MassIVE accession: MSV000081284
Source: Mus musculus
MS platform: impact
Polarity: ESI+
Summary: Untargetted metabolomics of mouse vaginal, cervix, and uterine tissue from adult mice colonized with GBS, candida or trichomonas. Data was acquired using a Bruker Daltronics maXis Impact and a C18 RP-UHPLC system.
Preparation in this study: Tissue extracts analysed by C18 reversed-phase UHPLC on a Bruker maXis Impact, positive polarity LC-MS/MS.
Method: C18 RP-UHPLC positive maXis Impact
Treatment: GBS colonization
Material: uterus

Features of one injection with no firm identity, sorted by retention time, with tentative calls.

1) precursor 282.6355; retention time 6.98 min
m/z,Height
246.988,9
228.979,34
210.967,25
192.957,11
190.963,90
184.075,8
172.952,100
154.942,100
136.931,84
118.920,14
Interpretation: Reads as inorganic or metal-containing ion. (p = 0.80)

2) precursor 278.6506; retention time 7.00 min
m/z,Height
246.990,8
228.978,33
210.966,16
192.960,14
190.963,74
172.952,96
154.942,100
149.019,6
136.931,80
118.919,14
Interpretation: Reads as inorganic or metal-containing ion. (p = 0.80)

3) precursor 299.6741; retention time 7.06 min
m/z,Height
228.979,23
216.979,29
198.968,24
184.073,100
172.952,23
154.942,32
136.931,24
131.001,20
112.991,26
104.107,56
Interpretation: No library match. Formula: undetermined.

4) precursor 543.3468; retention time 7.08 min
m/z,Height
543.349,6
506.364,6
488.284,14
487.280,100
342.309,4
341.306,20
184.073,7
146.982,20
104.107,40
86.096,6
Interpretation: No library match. Formula: undetermined. By mass alone: 104.107 C5H14NO+, 86.096 C5H12N+.

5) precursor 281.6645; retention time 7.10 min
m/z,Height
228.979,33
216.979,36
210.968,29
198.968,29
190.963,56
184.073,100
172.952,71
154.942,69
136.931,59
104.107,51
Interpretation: Reads as inorganic or metal-containing ion. This scan alone may not settle the call. (p = 0.61)

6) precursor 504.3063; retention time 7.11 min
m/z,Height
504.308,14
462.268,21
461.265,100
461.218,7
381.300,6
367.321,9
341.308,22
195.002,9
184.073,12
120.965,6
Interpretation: Tentatively the lipid LPE 18:0 (C23H48NO7P, [M+Na]+). This scan alone may not settle the call. (p = 0.64).
Assigned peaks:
461.265 C21H43NaO7P+ (loss of C2H5N)
504.308 C23H48NNaO7P+ precursor

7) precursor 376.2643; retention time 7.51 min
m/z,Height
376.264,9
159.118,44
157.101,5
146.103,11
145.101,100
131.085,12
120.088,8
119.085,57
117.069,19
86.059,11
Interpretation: Composition C26H34NO+; not identified further. This scan alone may not settle the call. (p = 0.93).
Assigned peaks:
117.069 C9H9+
119.085 C9H11+
131.085 C10H11+
145.101 C11H13+
157.101 C12H13+
376.264 C26H34NO+ precursor

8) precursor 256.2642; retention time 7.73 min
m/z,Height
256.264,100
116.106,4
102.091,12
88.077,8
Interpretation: [M+H]+ of C16H33NO; probably Palmitamide, CCCCCCCCCCCCCCCC(N)=O or a near isomer. Likely class: Fatty Acyls. (p = 0.77).
Possible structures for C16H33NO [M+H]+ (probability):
Palmitamide, CCCCCCCCCCCCCCCC(N)=O, p=77%
other, p=23%
Assigned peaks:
88.077 C4H10NO+
102.091 C5H12NO+
116.106 C6H14NO+
256.264 C16H34NO+ precursor

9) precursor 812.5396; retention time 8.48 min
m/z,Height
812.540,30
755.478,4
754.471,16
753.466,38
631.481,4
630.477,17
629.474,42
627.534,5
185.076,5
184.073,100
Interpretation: Best ion formula, uncertain: C42H80NNaO10P+. (p = 0.62).
Assigned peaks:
753.466 C39H71NaO10P+ (loss of C3H9N)
812.540 C42H80NNaO10P+ precursor

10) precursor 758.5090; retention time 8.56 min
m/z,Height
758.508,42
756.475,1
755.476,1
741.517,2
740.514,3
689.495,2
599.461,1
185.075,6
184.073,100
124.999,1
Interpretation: Tentatively the lipid PC 36:7 (C44H74NO8P, [M+H-H2O]+). This scan alone may not settle the call. (p = 0.54)

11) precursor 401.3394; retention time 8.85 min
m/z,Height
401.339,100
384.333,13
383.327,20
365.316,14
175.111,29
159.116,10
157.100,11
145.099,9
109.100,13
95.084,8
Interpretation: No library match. Formula: undetermined. Losses from the precursor: H2O to 383.327.

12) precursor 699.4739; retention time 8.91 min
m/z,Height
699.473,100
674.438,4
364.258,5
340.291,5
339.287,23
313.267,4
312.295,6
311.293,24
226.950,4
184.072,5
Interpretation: Best ion formula, uncertain: C37H68N2O8P+. This scan alone may not settle the call.

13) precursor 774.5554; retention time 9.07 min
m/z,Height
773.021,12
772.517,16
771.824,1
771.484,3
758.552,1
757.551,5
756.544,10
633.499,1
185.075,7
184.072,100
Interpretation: Best ion formula, uncertain: C42H79NO9P+. The selected precursor is its M+2 isotope peak.

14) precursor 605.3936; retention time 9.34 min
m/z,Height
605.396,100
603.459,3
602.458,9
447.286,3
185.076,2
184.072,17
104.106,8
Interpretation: Tentatively the lipid PC 22:3 (C30H54NO8P, [M+NH4]+). This scan alone may not settle the call. (p = 0.66).
Assigned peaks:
104.106 C5H14NO+
447.286 C23H44O6P+
605.396 C30H58N2O8P+ precursor

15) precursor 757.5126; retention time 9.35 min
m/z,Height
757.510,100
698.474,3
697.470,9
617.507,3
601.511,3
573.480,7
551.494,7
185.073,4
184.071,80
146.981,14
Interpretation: Best ion formula, uncertain: C40H74N2O9P+. This scan alone may not settle the call.

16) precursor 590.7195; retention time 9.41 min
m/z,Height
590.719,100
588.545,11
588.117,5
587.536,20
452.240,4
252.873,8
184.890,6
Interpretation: Reads as inorganic or metal-containing ion. This scan alone may not settle the call. (p = 0.78)

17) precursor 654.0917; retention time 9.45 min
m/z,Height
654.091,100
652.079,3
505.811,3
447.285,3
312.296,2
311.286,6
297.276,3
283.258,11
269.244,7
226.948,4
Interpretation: Reads as inorganic or metal-containing ion. This scan alone may not settle the call. (p = 0.71)

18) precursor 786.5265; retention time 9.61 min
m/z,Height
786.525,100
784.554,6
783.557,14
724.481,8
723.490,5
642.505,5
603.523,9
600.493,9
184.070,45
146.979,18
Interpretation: Best ion formula, uncertain: C42H77NO10P+. This scan alone may not settle the call.

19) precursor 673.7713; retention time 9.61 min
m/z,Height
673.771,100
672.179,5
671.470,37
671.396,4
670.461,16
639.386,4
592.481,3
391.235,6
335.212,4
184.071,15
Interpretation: Reads as inorganic or metal-containing ion. This scan alone may not settle the call. (p = 0.78)

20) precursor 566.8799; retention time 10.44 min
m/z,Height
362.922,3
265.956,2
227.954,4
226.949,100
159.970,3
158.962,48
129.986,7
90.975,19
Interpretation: Reads as inorganic or metal-containing ion. (p = 0.80)

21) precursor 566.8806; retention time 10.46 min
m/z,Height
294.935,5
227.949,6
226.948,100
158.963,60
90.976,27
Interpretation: Reads as inorganic or metal-containing ion. (p = 0.80)

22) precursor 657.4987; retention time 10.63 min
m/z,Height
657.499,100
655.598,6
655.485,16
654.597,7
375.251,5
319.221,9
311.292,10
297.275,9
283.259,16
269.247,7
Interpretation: Best ion formula, uncertain: C39H68NaO6+. The selected precursor is its M+2 isotope peak.

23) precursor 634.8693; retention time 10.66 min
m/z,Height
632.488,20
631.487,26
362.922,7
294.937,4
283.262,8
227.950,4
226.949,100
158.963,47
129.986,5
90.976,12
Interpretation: Reads as inorganic or metal-containing ion. (p = 0.80)

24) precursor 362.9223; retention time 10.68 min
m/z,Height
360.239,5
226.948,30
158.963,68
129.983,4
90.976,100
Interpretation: Reads as inorganic or metal-containing ion. (p = 0.80)

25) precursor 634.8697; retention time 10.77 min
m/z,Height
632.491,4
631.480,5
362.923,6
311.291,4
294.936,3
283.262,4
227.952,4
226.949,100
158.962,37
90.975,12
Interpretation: Reads as inorganic or metal-containing ion. (p = 0.80)

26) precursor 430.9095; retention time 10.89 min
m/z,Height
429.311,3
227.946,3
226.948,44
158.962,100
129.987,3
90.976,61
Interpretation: Reads as inorganic or metal-containing ion. (p = 0.80)

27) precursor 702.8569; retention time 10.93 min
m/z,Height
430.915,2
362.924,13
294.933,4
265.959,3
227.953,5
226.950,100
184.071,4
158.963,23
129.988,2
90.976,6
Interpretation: Reads as salt cluster ion (C7H14O21P2Na9+). (p = 0.82)

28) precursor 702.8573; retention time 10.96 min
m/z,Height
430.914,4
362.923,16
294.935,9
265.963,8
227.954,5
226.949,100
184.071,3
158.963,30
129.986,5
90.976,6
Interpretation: Reads as salt cluster ion (C7H14O21P2Na9+). (p = 0.82)

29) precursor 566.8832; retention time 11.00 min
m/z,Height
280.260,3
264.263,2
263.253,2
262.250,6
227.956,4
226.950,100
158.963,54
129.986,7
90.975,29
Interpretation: Reads as inorganic or metal-containing ion. (p = 0.80)

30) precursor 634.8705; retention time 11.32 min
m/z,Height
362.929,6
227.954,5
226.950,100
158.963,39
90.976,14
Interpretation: Reads as inorganic or metal-containing ion. (p = 0.80)

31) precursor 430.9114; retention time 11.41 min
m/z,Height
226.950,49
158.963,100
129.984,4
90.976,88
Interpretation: Reads as inorganic or metal-containing ion. (p = 0.80)

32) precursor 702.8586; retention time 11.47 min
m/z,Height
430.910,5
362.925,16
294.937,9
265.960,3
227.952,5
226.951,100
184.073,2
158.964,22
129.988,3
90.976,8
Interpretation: Reads as salt cluster ion (C7H14O21P2Na9+). (p = 0.82)

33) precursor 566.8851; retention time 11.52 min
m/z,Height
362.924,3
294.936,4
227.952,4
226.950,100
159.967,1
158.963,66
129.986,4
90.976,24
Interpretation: Reads as inorganic or metal-containing ion. (p = 0.80)

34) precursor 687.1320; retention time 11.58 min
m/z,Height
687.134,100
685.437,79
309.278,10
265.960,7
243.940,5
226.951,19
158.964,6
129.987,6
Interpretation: Reads as inorganic or metal-containing ion. This scan alone may not settle the call. (p = 0.78)
